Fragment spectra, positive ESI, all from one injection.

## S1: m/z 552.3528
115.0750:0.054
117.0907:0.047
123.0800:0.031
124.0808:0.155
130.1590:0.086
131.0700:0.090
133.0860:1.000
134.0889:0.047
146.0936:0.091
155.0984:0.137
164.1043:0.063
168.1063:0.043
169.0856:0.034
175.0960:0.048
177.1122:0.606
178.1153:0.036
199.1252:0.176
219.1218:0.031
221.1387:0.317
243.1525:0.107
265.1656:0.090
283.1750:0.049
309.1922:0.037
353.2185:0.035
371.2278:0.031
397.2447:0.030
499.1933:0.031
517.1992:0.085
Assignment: Fragments with one fitting formula: 133.0860 C6H13O3+, 130.1590 C8H20N+. Possible markers: 133.0860 (polyethylene glycol unit). No formula scored well. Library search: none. Retention 270 s.

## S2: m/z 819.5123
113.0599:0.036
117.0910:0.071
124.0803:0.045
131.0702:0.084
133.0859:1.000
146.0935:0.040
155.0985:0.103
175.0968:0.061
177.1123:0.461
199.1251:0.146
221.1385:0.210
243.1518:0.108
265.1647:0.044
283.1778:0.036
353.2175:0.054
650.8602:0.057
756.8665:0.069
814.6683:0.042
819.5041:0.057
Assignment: Fragments with one fitting formula: 133.0859 C6H13O3+, 131.0702 C6H11O3+, 117.0910 C6H13O2+. Possible markers: 133.0859 (polyethylene glycol unit). No formula scored well. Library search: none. Retention 270 s.

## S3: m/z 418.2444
55.0545:0.139 [C4H7+]
57.0338:0.118 [C3H5O+]
74.0965:0.388
95.0857:0.153 [C7H11+]
97.0652:0.845 [C6H9O+]
97.1016:0.147 [C7H13+]
99.0445:0.242 [C5H7O2+]
101.0601:0.304 [C5H9O2+]
109.0651:0.323 [C7H9O+]
111.0442:0.167 [C6H7O2+]
111.0807:0.206 [C7H11O+]
113.0601:0.212 [C6H9O2+]
115.0756:0.837 [C6H11O2+]
121.1012:0.144 [C9H13+]
123.0806:0.424 [C8H11O+]
125.0599:0.378 [C7H9O2+]
127.0754:0.142 [C7H11O2+]
130.1591:1.000
137.0961:0.126 [C9H13O+]
139.0752:0.193 [C8H11O2+]
141.0913:0.118 [C8H13O2+]
143.0707:0.142 [C7H11O3+]
165.0912:0.194 [C10H13O2+]
167.0701:0.123 [C9H11O3+]
169.0861:0.455 [C9H13O3+]
183.1019:0.149 [C10H15O3+]
383.1675:0.120
383.2140:0.128
Assignment: Ion formula probably C20H36NO8+. Retention 270 s.

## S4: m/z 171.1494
55.0545:0.034 [C4H7+]
72.0444:0.320 [C3H6NO+]
83.0857:0.097 [C6H11+]
89.0712:0.582 [C3H9N2O+]
93.0702:0.024 [C7H9+]
111.0807:0.060 [C7H11O+]
125.0963:0.028 [C8H13O+]
130.1591:0.230
153.0911:0.020
171.1492:1.000 [C9H19N2O+ precursor]
Assignment: [M+H]+ of C9H18N2O; best candidate, uncertain: 3-Cyclohexyl-1,1-dimethylurea, CN(C)C(=O)NC1CCCCC1. Retention 272 s.
Ranked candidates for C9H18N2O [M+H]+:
  3-Cyclohexyl-1,1-dimethylurea, CN(C)C(=O)NC1CCCCC1 0.53
  none of these 0.47

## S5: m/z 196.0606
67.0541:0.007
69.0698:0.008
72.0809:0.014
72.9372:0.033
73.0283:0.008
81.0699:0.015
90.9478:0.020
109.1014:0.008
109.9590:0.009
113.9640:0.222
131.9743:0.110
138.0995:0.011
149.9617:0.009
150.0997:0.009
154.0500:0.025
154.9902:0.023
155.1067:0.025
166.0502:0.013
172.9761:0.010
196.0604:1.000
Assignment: Losses from the precursor: C2H2O to 154.0500. Fragments with one fitting formula: 154.0500 C7H8NO3+, 81.0699 C6H9+. No formula scored well. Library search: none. Retention 272 s.

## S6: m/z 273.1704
59.0494:0.114 [C3H7O+]
69.0700:0.115 [C5H9+]
93.0702:0.139 [C7H9+]
95.0859:0.498 [C7H11+]
97.0652:1.000 [C6H9O+]
99.0444:0.377 [C5H7O2+]
101.0601:0.437 [C5H9O2+]
107.0860:0.135 [C8H11+]
109.0652:0.200 [C7H9O+]
109.1014:0.210 [C8H13+]
111.0442:0.112 [C6H7O2+]
111.0808:0.129 [C7H11O+]
113.0601:0.357 [C6H9O2+]
115.0756:0.164 [C6H11O2+]
119.0858:0.111 [C9H11+]
121.1015:0.150 [C9H13+]
123.0806:0.381 [C8H11O+]
127.0755:0.131 [C7H11O2+]
137.0961:0.156 [C9H13O+]
149.0963:0.113 [C10H13O+]
157.1014:0.123 [C12H13+]
167.1069:0.111 [C10H15O2+]
209.1520:0.122
213.1284:0.130
227.1069:0.118
227.1443:0.145
255.1407:0.116
256.1271:0.168
Assignment: Likely formula C14H24O5 ([M+H]+, ion C14H25O5+). Retention 273 s.

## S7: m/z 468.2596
74.0965:0.044
130.1591:0.156
135.0804:0.435 [C9H11O+]
173.0960:0.055 [C12H13O+]
209.1173:1.000 [C12H17O3+]
283.1544:0.189 [C15H23O5+]
433.1840:0.044
Assignment: [M+NH4]+ of C24H34O8, probably CC(C)(c1ccc(OCC(O)CO)cc1)c1ccc(OCC(O)COCC(O)CO)cc1. Likely class: Benzene and substituted derivatives. Retention 276 s.
Ranked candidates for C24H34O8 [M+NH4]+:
  CC(C)(c1ccc(OCC(O)CO)cc1)c1ccc(OCC(O)COCC(O)CO)cc1 0.74
  none of these 0.26

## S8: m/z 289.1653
69.0447:0.101
69.0700:0.076 [C5H9+]
71.0493:0.201 [C4H7O+]
93.0702:0.101 [C7H9+]
95.0859:0.154 [C7H11+]
97.0652:1.000 [C6H9O+]
99.0444:0.119 [C5H7O2+]
99.0808:0.084 [C6H11O+]
101.0601:0.080 [C5H9O2+]
109.0652:0.089 [C7H9O+]
109.1015:0.128 [C8H13+]
111.0807:0.234 [C7H11O+]
113.0600:0.064 [C6H9O2+]
115.0757:0.108 [C6H11O2+]
123.0805:0.155 [C8H11O+]
137.0960:0.091 [C9H13O+]
155.1067:0.434 [C9H15O2+]
173.0729:0.094
211.0524:0.094
225.0682:0.142
229.0865:0.061
229.1217:0.078
243.1023:0.064
243.1387:0.131
254.1475:0.083
271.0987:0.073
271.1335:0.108
272.1224:0.062
Assignment: Ion formula probably C14H25O6+. Retention 277 s.

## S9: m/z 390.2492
74.0965:0.664
95.0859:0.355 [C7H11+]
97.0652:1.000 [C6H9O+]
99.0444:0.596 [C5H7O2+]
101.0602:0.668 [C5H9O2+]
103.0394:0.130 [C4H7O3+]
107.0859:0.131 [C8H11+]
109.0652:0.364 [C7H9O+]
109.1014:0.151 [C8H13+]
111.0444:0.232 [C6H7O2+]
111.0807:0.307 [C7H11O+]
113.0600:0.300 [C6H9O2+]
115.0755:0.282 [C6H11O2+]
121.1014:0.180 [C9H13+]
123.0806:0.935 [C8H11O+]
125.0598:0.295 [C7H9O2+]
127.0754:0.219 [C7H11O2+]
135.1169:0.121 [C10H15+]
137.0961:0.259 [C9H13O+]
139.0755:0.152 [C8H11O2+]
151.0756:0.114 [C9H11O2+]
153.0912:0.126 [C9H13O2+]
155.0704:0.123 [C8H11O3+]
157.0862:0.258 [C8H13O3+]
169.0860:0.731 [C9H13O3+]
179.1064:0.138 [C11H15O2+]
215.1272:0.112 [C11H19O4+]
267.1593:0.129
Assignment: Ion formula probably C19H36NO7+. Retention 277 s.

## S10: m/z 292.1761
55.0544:0.064 [C4H7+]
57.0337:0.120 [C3H5O+]
69.0700:0.109 [C5H9+]
73.0650:0.119 [C4H9O+]
83.0856:0.058 [C6H11+]
97.0652:0.638 [C6H9O+]
99.0443:0.112 [C5H7O2+]
101.0602:0.186 [C5H9O2+]
109.0651:0.100 [C7H9O+]
111.0443:0.118 [C6H7O2+]
111.0808:0.069 [C7H11O+]
113.0600:0.391 [C6H9O2+]
115.0756:1.000 [C6H11O2+]
123.0804:0.098 [C8H11O+]
125.0596:0.183 [C7H9O2+]
129.0911:0.159 [C7H13O2+]
143.0708:0.105 [C7H11O3+]
147.0208:0.101
169.0864:0.109
211.0521:0.067
233.1180:0.062
239.0472:0.073
246.1529:0.056
251.0471:0.103
251.1294:0.069
257.0584:0.097
274.1115:0.076
274.1493:0.103
Assignment: Likely formula C13H22O6 ([M+NH4]+, ion C13H26NO6+). Retention 278 s.

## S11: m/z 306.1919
55.0545:0.128 [C4H7+]
57.0338:0.134 [C3H5O+]
69.0699:0.238 [C5H9+]
71.0492:0.147 [C4H7O+]
83.0857:0.120 [C6H11+]
93.0704:0.168 [C7H9+]
95.0858:0.318 [C7H11+]
97.0652:1.000 [C6H9O+]
99.0445:0.508 [C5H7O2+]
99.0807:0.216 [C6H11O+]
101.0602:0.371 [C5H9O2+]
107.0858:0.140 [C8H11+]
109.0650:0.158 [C7H9O+]
109.1014:0.165 [C8H13+]
111.0443:0.259 [C6H7O2+]
111.0808:0.646 [C7H11O+]
113.0599:0.482 [C6H9O2+]
115.0756:0.236 [C6H11O2+]
123.0807:0.415 [C8H11O+]
127.0757:0.146 [C7H11O2+]
137.0598:0.295 [C8H9O2+]
153.0912:0.141 [C9H13O2+]
157.0859:0.119 [C8H13O3+]
211.1331:0.126 [C12H19O3+]
260.1338:0.125
271.1549:0.199 [C14H23O5+]
288.1286:0.157
289.0816:0.197
Assignment: Likely formula C14H24O6 ([M+NH4]+, ion C14H28NO6+). Retention 279 s.

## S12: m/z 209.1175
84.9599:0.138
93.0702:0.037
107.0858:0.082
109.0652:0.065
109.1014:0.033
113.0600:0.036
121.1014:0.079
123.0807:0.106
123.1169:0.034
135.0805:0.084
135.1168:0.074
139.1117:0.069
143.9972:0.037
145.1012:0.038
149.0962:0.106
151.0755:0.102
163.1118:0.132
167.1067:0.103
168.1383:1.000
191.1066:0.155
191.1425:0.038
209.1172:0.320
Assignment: Ion formula C12H17O3+; adduct and structure open. Some main peaks are unassigned, so the spectrum may be mixed. Retention 280 s.

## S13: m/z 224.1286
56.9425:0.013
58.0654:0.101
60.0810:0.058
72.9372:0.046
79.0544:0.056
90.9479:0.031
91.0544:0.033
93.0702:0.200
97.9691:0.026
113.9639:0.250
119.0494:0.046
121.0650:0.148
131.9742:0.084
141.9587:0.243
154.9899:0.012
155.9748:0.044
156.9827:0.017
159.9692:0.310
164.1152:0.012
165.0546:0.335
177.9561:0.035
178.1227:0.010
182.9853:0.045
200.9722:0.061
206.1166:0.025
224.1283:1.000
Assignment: Ion formula C12H18NO3+; adduct and structure open. A better scan would help confirm this. Retention 282 s.

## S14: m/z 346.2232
74.0965:0.690
81.0702:0.182 [C6H9+]
83.0494:0.245 [C5H7O+]
87.0443:0.184 [C4H7O2+]
95.0860:0.220 [C7H11+]
97.0652:0.627 [C6H9O+]
99.0444:0.531 [C5H7O2+]
101.0602:0.414 [C5H9O2+]
103.0394:0.322 [C4H7O3+]
107.0860:0.196 [C8H11+]
109.0653:0.409 [C7H9O+]
111.0445:0.299 [C6H7O2+]
111.0808:0.396 [C7H11O+]
113.0601:0.529 [C6H9O2+]
115.0757:0.197 [C6H11O2+]
121.1014:0.233 [C9H13+]
123.0807:0.607 [C8H11O+]
125.0600:0.204 [C7H9O2+]
127.0754:0.264 [C7H11O2+]
143.0707:0.341 [C7H11O3+]
153.0913:0.191 [C9H13O2+]
169.0861:0.493 [C9H13O3+]
283.1546:0.597 [C15H23O5+]
293.1388:0.185
311.1496:0.890
311.1855:0.213 [C17H27O5+]
329.1606:1.000
346.2253:0.172 [C17H32NO6+ precursor]
Assignment: Ion formula probably C17H32NO6+. A better scan would help confirm this. Retention 285 s.

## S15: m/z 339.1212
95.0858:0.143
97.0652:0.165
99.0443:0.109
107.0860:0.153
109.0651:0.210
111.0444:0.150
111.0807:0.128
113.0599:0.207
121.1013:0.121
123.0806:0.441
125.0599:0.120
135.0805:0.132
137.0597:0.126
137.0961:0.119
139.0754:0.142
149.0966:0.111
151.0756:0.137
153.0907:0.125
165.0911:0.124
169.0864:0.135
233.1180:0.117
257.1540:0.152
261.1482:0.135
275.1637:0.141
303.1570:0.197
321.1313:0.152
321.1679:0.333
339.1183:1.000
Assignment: Fragments with one fitting formula: 169.0864 C9H13O3+, 149.0966 C10H13O+, 137.0961 C9H13O+, 135.0805 C9H11O+, 125.0599 C7H9O2+, 123.0806 C8H11O+, 121.1013 C9H13+, 113.0599 C6H9O2+, 111.0807 C7H11O+, 111.0444 C6H7O2+, 109.0651 C7H9O+, 107.0860 C8H11+, 99.0443 C5H7O2+, 97.0652 C6H9O+, 95.0858 C7H11+. No formula scored well. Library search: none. Retention 286 s.

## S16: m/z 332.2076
74.0965:0.310
95.0859:0.191 [C7H11+]
97.0652:0.931 [C6H9O+]
99.0444:0.484 [C5H7O2+]
101.0601:0.562 [C5H9O2+]
109.0650:0.538 [C7H9O+]
111.0444:0.387 [C6H7O2+]
111.0807:0.405 [C7H11O+]
113.0599:0.575 [C6H9O2+]
115.0757:0.463 [C6H11O2+]
121.1015:0.192 [C9H13+]
123.0808:0.469 [C8H11O+]
125.0598:0.224 [C7H9O2+]
127.0754:0.307 [C7H11O2+]
139.0757:0.190 [C8H11O2+]
141.0910:0.172 [C8H13O2+]
153.0913:0.175 [C9H13O2+]
167.1068:0.276 [C10H15O2+]
169.0860:1.000 [C9H13O3+]
183.1013:0.320 [C10H15O3+]
191.1069:0.165
209.1174:0.252
237.1127:0.219 [C13H17O4+]
255.1229:0.284 [C13H19O5+]
269.1391:0.172 [C14H21O5+]
297.1340:0.268
297.1702:0.318 [C16H25O5+]
315.1444:0.236
Assignment: Ion formula C16H30NO6+; adduct and structure open. A better scan would help confirm this. Retention 287 s.

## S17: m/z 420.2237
69.0335:0.298 [C4H5O+]
71.0492:0.148 [C4H7O+]
74.0965:0.480
83.0493:0.157 [C5H7O+]
85.0286:0.159 [C4H5O2+]
93.0702:0.208 [C7H9+]
95.0858:0.151 [C7H11+]
97.0651:0.786 [C6H9O+]
99.0444:0.370 [C5H7O2+]
101.0601:0.263 [C5H9O2+]
105.0703:0.966 [C8H9+]
109.0651:0.297 [C7H9O+]
111.0443:0.227 [C6H7O2+]
111.0807:0.200 [C7H11O+]
113.0600:0.211 [C6H9O2+]
115.0756:0.500 [C6H11O2+]
119.0494:0.306 [C8H7O+]
120.0524:0.150
121.0650:1.000 [C8H9O+]
123.0806:0.288 [C8H11O+]
125.0598:0.248 [C7H9O2+]
127.0755:0.135 [C7H11O2+]
129.0548:0.220 [C6H9O3+]
130.1592:0.120
137.0596:0.398 [C8H9O2+]
147.0654:0.185 [C6H11O4+]
159.0655:0.117 [C7H11O4+]
169.0860:0.239 [C9H13O3+]
Assignment: Ion formula probably C19H34NO9+. Retention 289 s.

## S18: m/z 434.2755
55.0545:0.163 [C4H7+]
59.0494:0.143 [C3H7O+]
74.0965:0.441
83.0492:0.154 [C5H7O+]
85.0287:0.125 [C4H5O2+]
93.0703:0.125 [C7H9+]
95.0494:0.133 [C6H7O+]
95.0858:0.359 [C7H11+]
97.0651:1.000 [C6H9O+]
99.0444:0.815 [C5H7O2+]
101.0601:0.640 [C5H9O2+]
109.0651:0.465 [C7H9O+]
109.1017:0.123 [C8H13+]
111.0442:0.186 [C6H7O2+]
111.0808:0.303 [C7H11O+]
113.0600:0.319 [C6H9O2+]
115.0756:0.364 [C6H11O2+]
119.0856:0.123 [C9H11+]
121.1013:0.130 [C9H13+]
123.0806:0.598 [C8H11O+]
125.0598:0.230 [C7H9O2+]
127.0753:0.133 [C7H11O2+]
130.1591:0.329
137.0961:0.270 [C9H13O+]
139.0752:0.191 [C8H11O2+]
153.0910:0.131 [C9H13O2+]
157.0861:0.333 [C8H13O3+]
169.0859:0.674 [C9H13O3+]
Assignment: Ion formula probably C21H40NO8+. Retention 290 s.

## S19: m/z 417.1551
69.0335:0.196 [C4H5O+]
74.0965:0.130
81.0337:0.038
83.0492:0.072 [C5H7O+]
85.0285:0.056 [C4H5O2+]
87.0442:0.045 [C4H7O2+]
93.0704:0.041 [C7H9+]
95.0858:0.041 [C7H11+]
97.0651:0.128 [C6H9O+]
99.0442:0.073 [C5H7O2+]
105.0702:1.000 [C8H9+]
109.0651:0.091 [C7H9O+]
111.0443:0.065 [C6H7O2+]
111.0807:0.046 [C7H11O+]
113.0602:0.057 [C6H9O2+]
115.0756:0.044 [C6H11O2+]
119.0494:0.113 [C8H7O+]
121.0651:0.088 [C8H9O+]
123.0807:0.075 [C8H11O+]
129.0545:0.074 [C6H9O3+]
130.1591:0.082
135.0441:0.104 [C8H7O2+]
137.0963:0.041 [C9H13O+]
147.0655:0.107 [C6H11O4+]
153.0914:0.044 [C9H13O2+]
169.0863:0.050 [C9H13O3+]
382.1939:0.039
399.1794:0.041
Assignment: Likely formula C22H24O8 ([M+H]+, ion C22H25O8+). Retention 296 s.

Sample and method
Organism listed for the study: Cyanobacteria
MS platform: Q Exactive
Study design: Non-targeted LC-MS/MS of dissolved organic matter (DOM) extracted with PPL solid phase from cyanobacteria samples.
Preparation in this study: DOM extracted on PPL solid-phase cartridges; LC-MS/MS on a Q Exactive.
Extract: PPL solid phase extraction
Material: dissolved organic matter PPL extract
Study: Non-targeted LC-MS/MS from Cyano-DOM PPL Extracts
